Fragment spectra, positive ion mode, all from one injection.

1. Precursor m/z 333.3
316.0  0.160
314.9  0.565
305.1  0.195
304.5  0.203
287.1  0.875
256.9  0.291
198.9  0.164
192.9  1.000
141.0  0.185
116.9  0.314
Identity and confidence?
Ion formula probably C19H41O4+. The call may need more than this one scan. RT 3398 s. CE 35.

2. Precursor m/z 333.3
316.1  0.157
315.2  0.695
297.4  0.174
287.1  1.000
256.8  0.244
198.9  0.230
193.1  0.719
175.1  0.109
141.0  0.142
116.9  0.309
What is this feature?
Ion formula probably C19H41O4+. The call may need more than this one scan. RT 3296 s. CE 35.

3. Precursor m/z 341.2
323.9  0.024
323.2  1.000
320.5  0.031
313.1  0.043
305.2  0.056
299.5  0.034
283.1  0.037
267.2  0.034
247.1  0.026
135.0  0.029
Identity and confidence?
Ion formula probably C23H33O2+. The call may need more than this one scan. The spectrum may be mixed. RT 3309 s. CE 35.

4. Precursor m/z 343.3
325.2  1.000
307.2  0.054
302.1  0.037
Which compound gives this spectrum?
Ion formula probably C20H39O2S+. The call may need more than this one scan. RT 3331 s. CE 35.

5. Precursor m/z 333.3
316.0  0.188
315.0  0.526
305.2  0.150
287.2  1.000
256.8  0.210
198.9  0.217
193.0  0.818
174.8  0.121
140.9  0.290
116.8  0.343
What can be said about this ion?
Ion formula probably C19H41O4+. The call may need more than this one scan. RT 3370 s. CE 35.

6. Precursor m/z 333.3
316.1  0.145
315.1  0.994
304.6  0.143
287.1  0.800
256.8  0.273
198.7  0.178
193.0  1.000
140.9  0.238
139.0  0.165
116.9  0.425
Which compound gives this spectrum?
Ion formula probably C19H41O4+. The call may need more than this one scan. RT 3419 s. CE 35.

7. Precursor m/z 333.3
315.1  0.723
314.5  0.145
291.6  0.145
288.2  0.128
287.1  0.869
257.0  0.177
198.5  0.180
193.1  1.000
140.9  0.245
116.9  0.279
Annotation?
Ion formula probably C19H41O4+. The call may need more than this one scan. RT 3319 s. CE 35.

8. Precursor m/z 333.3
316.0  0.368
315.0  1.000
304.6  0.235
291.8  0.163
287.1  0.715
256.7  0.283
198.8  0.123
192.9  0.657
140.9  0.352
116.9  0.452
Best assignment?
Ion formula probably C19H41O4+. The call may need more than this one scan. RT 3294 s. CE 35.

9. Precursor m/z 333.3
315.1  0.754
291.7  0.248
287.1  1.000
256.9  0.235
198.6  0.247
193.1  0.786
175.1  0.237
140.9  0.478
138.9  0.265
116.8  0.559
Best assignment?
Ion formula probably C19H41O4+. The call may need more than this one scan. RT 3373 s. CE 35.

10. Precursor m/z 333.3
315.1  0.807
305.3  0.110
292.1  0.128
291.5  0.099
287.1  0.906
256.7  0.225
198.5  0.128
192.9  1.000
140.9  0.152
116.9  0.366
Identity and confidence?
Ion formula probably C19H41O4+. The call may need more than this one scan. RT 3347 s. CE 35.

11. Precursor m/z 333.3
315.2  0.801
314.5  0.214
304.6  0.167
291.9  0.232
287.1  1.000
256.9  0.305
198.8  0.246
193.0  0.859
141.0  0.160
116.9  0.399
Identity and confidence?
Ion formula probably C19H41O4+. The call may need more than this one scan. RT 3322 s. CE 35.

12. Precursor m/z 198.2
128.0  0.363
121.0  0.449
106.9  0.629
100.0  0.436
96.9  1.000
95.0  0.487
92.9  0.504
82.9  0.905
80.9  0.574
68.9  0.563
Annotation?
Ion formula probably C12H24NO+. The call may need more than this one scan. The spectrum may be mixed. RT 3364 s. CE 35.

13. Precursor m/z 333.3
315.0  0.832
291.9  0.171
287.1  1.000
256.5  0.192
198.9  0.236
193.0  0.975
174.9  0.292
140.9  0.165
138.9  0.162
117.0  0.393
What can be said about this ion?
Ion formula probably C19H41O4+. The call may need more than this one scan. RT 3449 s. CE 35.

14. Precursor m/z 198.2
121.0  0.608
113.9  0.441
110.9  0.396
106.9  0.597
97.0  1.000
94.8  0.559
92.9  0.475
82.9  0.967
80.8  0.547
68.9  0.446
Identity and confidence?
Ion formula probably C12H24NO+. The call may need more than this one scan. The spectrum may be mixed. RT 3287 s. CE 35.

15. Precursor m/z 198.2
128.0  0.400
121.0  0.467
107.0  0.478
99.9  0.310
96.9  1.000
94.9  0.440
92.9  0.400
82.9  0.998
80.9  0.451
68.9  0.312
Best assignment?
Ion formula probably C12H24NO+. The call may need more than this one scan. RT 3343 s. CE 35.

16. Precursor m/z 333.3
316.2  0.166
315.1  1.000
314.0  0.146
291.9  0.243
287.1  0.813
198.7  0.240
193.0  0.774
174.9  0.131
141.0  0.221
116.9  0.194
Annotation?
Ion formula probably C19H41O4+. The call may need more than this one scan. RT 3423 s. CE 35.

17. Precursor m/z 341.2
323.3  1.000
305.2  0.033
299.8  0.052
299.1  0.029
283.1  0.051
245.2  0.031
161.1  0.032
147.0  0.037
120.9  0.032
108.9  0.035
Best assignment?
Ion formula probably C23H33O2+. The call may need more than this one scan. RT 3410 s. CE 35.

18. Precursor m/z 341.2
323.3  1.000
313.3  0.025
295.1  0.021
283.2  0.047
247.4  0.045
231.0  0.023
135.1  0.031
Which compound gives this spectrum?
Ion formula probably C23H33O2+. The call may need more than this one scan. RT 3383 s. CE 35.

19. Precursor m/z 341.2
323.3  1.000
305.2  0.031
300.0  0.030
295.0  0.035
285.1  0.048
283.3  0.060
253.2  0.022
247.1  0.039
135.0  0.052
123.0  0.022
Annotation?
Ion formula probably C23H33O2+. The call may need more than this one scan. RT 3415 s. CE 35.

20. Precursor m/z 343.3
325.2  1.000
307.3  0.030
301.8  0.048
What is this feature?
Ion formula probably C20H39O2S+. The call may need more than this one scan. RT 3433 s. CE 35.

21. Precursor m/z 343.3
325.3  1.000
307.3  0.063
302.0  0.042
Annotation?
Ion formula probably C20H39O2S+. The call may need more than this one scan. RT 3357 s. CE 35.

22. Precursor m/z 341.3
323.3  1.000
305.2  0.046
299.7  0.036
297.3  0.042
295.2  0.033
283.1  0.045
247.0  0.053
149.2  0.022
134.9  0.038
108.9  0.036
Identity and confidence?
Ion formula probably C23H33O2+. The call may need more than this one scan. RT 3441 s. CE 35.

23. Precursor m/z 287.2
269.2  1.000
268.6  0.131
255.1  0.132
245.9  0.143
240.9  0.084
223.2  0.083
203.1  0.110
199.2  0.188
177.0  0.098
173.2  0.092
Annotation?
Ion formula probably C16H31O4+. The call may need more than this one scan. The spectrum may be mixed. RT 3307 s. CE 35.

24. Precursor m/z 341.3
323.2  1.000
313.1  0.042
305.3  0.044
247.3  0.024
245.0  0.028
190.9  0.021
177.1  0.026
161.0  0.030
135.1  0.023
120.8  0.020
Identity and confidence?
Ion formula probably C23H33O2+. The call may need more than this one scan. RT 3390 s. CE 35.

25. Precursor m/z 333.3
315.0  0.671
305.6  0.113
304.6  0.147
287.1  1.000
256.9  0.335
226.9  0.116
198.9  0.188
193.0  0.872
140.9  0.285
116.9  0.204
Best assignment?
Ion formula probably C19H41O4+. The call may need more than this one scan. RT 3445 s. CE 35.

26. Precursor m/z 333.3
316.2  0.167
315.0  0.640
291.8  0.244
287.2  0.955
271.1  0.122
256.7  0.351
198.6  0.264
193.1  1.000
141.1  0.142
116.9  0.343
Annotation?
Ion formula probably C19H41O4+. The call may need more than this one scan. RT 3343 s. CE 35.

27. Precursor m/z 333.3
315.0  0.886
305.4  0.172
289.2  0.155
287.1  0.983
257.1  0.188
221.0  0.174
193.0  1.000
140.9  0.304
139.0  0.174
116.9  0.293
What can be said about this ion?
Ion formula probably C19H41O4+. The call may need more than this one scan. RT 3394 s. CE 35.

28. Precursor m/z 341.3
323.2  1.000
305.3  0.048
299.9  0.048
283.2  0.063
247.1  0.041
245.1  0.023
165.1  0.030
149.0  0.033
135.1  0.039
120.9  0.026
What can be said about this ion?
Ion formula probably C23H33O2+. The call may need more than this one scan. RT 3311 s. CE 35.

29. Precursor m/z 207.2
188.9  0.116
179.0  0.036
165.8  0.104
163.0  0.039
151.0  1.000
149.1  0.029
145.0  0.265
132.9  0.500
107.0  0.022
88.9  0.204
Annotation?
Ion formula probably C10H23O4+. The call may need more than this one scan. RT 3278 s. CE 35.

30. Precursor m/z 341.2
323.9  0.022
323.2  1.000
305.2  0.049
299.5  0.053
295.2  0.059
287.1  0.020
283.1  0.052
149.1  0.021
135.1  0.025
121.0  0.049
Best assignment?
Ion formula probably C23H33O2+. The call may need more than this one scan. RT 3331 s. CE 35.

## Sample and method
Mass spectrometer: LTQ-FT (Thermo Fisher Scientific)
Sample: a blank or control run
Title: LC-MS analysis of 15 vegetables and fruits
